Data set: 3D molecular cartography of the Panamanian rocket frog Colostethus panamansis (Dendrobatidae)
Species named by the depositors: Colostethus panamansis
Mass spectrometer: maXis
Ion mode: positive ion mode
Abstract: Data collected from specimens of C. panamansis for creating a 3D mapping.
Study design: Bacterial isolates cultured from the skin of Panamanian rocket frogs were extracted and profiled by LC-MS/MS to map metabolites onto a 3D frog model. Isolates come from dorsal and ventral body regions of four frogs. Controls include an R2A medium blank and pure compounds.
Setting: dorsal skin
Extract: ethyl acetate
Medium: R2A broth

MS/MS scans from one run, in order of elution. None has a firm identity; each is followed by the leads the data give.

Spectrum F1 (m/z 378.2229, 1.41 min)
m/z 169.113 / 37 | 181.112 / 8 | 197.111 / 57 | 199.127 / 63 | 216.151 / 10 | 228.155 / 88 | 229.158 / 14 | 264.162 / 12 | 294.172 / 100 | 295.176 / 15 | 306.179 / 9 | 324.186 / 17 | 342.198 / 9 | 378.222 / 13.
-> Tentative formulas, best first: C18H37NO3PS+ 0.32.

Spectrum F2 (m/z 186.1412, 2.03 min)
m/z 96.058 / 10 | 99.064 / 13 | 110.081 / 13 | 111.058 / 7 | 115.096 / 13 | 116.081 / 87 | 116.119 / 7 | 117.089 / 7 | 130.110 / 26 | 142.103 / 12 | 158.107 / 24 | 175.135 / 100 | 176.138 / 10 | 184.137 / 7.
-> Unknown.

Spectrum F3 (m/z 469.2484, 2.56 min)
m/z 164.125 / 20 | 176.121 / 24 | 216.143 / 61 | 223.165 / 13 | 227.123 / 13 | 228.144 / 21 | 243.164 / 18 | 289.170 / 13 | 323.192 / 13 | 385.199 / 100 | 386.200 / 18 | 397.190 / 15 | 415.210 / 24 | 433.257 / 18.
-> Mass differences fit C6H10O4 to 323.192. Tentative formulas, best first: C22H37N4O5S+ 0.17.

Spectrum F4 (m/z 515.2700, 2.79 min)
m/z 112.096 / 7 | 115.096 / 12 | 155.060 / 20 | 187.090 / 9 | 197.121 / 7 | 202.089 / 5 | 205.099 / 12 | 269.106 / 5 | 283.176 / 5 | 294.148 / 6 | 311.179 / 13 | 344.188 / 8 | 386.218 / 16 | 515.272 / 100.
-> Fragments with one fitting formula: 115.096 C4H11N4+. Tentative formulas, best first: C27H39N4O4S+ 0.09.

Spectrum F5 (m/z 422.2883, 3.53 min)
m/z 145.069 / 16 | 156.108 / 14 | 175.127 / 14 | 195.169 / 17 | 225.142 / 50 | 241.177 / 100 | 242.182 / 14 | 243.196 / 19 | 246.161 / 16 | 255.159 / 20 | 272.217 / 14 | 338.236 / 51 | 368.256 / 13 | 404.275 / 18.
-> Mass differences fit H2O to 404.275, 3 H2O to 368.256.

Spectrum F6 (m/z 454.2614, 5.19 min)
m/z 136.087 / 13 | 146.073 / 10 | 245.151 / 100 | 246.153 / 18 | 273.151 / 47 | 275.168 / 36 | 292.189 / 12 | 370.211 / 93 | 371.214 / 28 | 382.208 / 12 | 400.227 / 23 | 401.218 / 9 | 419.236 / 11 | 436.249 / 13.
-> Mass differences fit H2O to 436.249, 3 H2O to 400.227.

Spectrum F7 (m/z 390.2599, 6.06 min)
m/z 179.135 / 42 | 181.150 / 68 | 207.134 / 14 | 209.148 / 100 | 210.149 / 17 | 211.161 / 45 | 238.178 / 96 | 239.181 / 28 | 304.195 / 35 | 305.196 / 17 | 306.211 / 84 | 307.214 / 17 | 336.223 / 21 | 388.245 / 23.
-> Not annotated.

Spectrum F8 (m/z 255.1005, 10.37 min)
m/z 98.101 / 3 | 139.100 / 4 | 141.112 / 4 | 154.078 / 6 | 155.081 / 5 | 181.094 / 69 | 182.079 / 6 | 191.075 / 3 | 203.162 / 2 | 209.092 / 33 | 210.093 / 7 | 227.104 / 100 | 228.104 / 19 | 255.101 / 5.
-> Mass differences fit CO to 227.104. Tentative formulas, best first: C11H15N2O5+ 0.31.
